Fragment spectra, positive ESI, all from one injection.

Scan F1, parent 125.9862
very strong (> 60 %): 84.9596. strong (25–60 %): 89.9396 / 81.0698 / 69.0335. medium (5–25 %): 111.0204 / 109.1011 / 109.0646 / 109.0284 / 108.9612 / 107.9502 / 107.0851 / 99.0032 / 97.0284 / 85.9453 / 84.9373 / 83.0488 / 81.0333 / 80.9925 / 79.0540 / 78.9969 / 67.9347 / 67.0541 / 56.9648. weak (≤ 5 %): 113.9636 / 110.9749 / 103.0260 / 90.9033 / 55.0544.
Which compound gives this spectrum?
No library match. Formula: undetermined. Retention 101 s.

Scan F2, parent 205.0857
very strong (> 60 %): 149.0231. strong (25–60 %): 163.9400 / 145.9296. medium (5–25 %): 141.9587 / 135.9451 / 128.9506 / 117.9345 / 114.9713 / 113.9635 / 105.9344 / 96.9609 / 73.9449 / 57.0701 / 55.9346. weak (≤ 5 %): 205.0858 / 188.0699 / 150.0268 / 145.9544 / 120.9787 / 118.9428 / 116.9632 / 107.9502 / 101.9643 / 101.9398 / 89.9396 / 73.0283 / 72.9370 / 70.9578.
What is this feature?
[M+H-H2O]+ of C12H14O4; best candidate, uncertain: Monobutyl phthalate, CCCCOC(=O)c1ccccc1C(=O)O. Much of the strong signal is not assigned to this ion. Retention 105 s.

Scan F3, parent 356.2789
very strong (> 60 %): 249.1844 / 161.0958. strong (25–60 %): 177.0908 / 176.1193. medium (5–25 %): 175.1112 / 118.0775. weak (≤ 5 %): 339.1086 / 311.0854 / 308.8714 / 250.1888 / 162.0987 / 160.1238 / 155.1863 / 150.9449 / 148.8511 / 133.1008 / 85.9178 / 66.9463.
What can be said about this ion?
[M+NH4]+ of C20H34O4; best candidate, uncertain: 1,4-bis(2-tert-butylperoxypropan-2-yl)benzene, CC(C)(C)OOC(C)(C)c1ccc(C(C)(C)OOC(C)(C)C)cc1. Estimated probability 0.57. Retention 106 s.
Possible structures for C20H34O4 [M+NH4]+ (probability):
  1,4-bis(2-tert-butylperoxypropan-2-yl)benzene, CC(C)(C)OOC(C)(C)c1ccc(C(C)(C)OOC(C)(C)C)cc1, p=57%
  not listed, p=43%
Annotated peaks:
  118.0775 C9H10+•
  161.0958 C11H13O+
  175.1112 C12H15O+
  176.1193 C12H16O+•
  177.0908 C11H13O2+

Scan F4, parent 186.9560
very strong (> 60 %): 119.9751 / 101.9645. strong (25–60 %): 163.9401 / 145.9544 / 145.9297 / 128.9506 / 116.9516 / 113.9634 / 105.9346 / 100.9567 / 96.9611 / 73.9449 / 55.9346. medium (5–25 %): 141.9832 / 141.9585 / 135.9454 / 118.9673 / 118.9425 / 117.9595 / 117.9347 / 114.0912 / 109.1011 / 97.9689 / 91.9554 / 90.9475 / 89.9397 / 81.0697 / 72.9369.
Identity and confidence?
Likely inorganic or metal-containing ion. Estimated probability 0.80. Retention 102 s.

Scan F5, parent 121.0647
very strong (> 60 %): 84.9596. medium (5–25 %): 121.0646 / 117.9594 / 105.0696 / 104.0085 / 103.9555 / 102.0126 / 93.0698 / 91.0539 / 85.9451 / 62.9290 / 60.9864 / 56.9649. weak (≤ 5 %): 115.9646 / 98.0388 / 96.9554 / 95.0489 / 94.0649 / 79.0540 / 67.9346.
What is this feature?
The ion is C8H9O+. This scan alone may not settle the call. Much of the strong signal is not assigned to this ion. Retention 101 s.

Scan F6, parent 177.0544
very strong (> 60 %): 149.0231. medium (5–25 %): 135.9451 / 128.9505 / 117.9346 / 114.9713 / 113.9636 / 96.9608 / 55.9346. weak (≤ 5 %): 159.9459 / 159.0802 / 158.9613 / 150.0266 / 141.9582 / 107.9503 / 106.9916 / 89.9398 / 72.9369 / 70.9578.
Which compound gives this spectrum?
[M+H-H2O]+ of C10H10O4; best candidate, uncertain: Monoethyl phthalate, CCOC(=O)c1ccccc1C(=O)O. Estimated probability 0.52. Retention 109 s.
Possible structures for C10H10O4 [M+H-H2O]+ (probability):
  Monoethyl phthalate, CCOC(=O)c1ccccc1C(=O)O, p=52%
  not listed, p=48%
Annotated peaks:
  149.0231 C8H5O3+ loss of C2H4

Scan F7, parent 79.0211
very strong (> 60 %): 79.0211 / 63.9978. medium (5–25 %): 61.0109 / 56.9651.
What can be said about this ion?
[M+H]+ of C2H6OS, probably Dimethyl sulfoxide, C[S+](C)[O-]. Estimated probability 0.88. Retention 103 s.
Possible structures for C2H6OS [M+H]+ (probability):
  Dimethyl sulfoxide, C[S+](C)[O-], p=88%
  not listed, p=12%
Annotated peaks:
  61.0109 C2H5S+ loss of H2O
  79.0211 C2H7OS+ (precursor)

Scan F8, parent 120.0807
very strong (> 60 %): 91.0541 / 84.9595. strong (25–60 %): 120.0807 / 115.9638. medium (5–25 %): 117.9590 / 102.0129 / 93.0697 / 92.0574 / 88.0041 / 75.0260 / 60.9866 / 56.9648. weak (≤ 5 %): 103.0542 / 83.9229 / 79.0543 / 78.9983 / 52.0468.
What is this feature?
The ion is C8H10N+. Much of the strong signal is not assigned to this ion. Retention 110 s.

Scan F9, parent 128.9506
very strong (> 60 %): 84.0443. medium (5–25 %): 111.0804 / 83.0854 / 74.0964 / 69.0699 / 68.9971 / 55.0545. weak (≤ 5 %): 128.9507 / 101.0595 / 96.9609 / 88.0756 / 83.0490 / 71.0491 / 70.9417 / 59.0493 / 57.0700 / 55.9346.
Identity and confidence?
Best ion formula, uncertain: C2H3Cl2O2+. The call may need more than this one scan. Much of the strong signal is not assigned to this ion. Retention 107 s.

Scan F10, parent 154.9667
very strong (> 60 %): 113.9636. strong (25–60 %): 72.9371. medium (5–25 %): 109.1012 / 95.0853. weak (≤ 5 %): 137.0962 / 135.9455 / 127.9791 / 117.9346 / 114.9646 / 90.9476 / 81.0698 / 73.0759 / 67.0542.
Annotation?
Likely inorganic or metal-containing ion. Estimated probability 0.80. Retention 109 s.

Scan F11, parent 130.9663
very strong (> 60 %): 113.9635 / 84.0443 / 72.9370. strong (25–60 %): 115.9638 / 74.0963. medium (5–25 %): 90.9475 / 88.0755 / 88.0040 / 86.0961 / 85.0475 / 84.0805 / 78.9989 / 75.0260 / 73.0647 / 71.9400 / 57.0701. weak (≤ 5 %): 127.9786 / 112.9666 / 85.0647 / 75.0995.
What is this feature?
Probably not a sample metabolite as such: iron adduct ion, FeC2H5NO2+. This scan alone may not settle the call. Estimated probability 0.95. Retention 104 s.

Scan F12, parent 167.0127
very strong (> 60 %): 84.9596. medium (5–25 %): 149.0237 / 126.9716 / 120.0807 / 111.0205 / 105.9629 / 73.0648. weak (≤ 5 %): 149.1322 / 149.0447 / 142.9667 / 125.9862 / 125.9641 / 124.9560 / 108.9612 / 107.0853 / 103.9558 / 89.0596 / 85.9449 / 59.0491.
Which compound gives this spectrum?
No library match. Formula: undetermined. Retention 113 s.

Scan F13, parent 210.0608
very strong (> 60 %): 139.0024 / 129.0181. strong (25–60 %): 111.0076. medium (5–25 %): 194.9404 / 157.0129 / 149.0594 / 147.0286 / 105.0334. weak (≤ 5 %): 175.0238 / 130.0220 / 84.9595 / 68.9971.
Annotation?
[M+NH4]+ of C6H8O7, probably Citric acid, O=C(O)CC(O)(CC(=O)O)C(=O)O. Likely class: Carboxylic acids and derivatives. Estimated probability 0.82. Retention 113 s.
Possible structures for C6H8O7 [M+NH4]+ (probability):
  Citric acid, O=C(O)CC(O)(CC(=O)O)C(=O)O, p=82%
  not listed, p=18%
Annotated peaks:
  111.0076 C5H3O3+ loss of CH9NO4
  129.0181 C5H5O4+ loss of CH7NO3
  147.0286 C5H7O5+ loss of CH5NO2
  157.0129 C6H5O5+ loss of 2 H2O + NH3
  175.0238 C6H7O6+ loss of H2O + NH3

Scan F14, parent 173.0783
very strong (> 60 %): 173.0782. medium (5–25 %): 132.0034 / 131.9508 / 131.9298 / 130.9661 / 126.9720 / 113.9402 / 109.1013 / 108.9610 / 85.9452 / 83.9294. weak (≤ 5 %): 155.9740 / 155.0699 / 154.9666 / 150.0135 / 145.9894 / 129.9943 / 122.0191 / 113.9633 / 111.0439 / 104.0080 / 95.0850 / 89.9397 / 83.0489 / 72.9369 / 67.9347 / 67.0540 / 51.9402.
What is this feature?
Best ion formula, uncertain: C6H14NaO4+. The call may need more than this one scan. Retention 102 s.

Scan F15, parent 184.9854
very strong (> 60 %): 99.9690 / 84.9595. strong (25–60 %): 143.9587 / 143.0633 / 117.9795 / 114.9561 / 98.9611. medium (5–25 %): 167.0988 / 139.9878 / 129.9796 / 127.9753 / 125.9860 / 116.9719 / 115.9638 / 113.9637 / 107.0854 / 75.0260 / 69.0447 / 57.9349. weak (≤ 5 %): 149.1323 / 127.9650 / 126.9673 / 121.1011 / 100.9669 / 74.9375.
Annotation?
Likely inorganic or metal-containing ion. Estimated probability 0.80. Retention 105 s.

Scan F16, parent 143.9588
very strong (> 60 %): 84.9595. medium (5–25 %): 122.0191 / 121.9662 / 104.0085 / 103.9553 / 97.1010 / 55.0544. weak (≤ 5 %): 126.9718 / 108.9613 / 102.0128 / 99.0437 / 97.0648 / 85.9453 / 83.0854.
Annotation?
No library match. Formula: undetermined. Retention 106 s.

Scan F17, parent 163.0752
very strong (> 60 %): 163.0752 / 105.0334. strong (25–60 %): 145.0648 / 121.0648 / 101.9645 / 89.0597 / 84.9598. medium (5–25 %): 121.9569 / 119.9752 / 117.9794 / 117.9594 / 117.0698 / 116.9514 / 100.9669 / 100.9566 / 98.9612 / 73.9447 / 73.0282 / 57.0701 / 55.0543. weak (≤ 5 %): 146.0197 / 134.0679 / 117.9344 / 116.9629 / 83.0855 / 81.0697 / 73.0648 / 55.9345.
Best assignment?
Ion C10H11O2+, likely [M+H]+ of C10H10O2; structure open. Retention 112 s.

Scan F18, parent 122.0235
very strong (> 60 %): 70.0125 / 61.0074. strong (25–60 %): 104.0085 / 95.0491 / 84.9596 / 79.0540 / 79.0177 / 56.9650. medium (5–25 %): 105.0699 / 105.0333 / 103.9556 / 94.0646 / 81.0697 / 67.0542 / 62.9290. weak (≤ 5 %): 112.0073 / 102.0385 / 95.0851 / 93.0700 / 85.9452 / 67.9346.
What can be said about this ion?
The ion is C6H4NO2+. Much of the strong signal is not assigned to this ion. Retention 103 s.

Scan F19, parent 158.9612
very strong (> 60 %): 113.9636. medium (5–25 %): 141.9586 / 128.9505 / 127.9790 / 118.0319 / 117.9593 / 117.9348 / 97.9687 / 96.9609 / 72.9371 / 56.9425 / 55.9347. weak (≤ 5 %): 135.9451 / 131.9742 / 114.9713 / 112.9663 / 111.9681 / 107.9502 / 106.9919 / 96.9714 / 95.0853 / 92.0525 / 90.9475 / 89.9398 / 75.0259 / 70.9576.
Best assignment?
Likely inorganic or metal-containing ion. Estimated probability 0.80. Retention 107 s.

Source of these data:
Listed for the study as a whole: Aspergillaceae sp., Meruliaceae sp.
Mass spectrometer: Q Exactive Plus
Preparation in this study: Swabs extracted in ethanol, dried and reconstituted in 5% acetonitrile/water with 0.1% formic acid; wood shavings (20 mg) extracted in 50/50 methanol/water overnight; reversed-phase LC-MS/MS on Q Exactive Plus.
Sample metadata: material: surface swab of wetted wood coupon (microbial growth); method: reverse phase LC-MS/MS, Q Exactive Plus; extract: ethanol swab extract
Dataset: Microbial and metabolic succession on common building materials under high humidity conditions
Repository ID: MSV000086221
